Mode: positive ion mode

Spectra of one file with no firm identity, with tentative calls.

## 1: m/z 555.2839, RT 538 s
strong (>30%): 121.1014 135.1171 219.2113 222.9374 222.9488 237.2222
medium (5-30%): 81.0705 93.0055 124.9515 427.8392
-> By mass alone: 81.0705 C6H9+.

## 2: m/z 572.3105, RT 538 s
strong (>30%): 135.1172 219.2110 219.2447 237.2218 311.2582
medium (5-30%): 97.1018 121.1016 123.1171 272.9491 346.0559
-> By mass alone: 97.1018 C7H13+.

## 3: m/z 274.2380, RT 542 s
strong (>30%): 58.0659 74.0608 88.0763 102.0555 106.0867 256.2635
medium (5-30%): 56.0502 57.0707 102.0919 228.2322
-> Ion formula probably C15H32NO3+. Likely class: Carboxylic acids and derivatives. (p = 0.69).
Ranked candidates for C15H31NO3 [M+H]+: CCCCCCCCCCCN(CCO)CC(=O)O (in silico), p=0.19; other, p=0.81
Assigned peaks: 56.0502 = C3H6N+; 57.0707 = C4H9+; 58.0659 = C3H8N+; 74.0608 = C3H8NO+; 88.0763 = C4H10NO+; 102.0555 = C4H8NO2+; 102.0919 = C5H12NO+; 106.0867 = C4H12NO2+
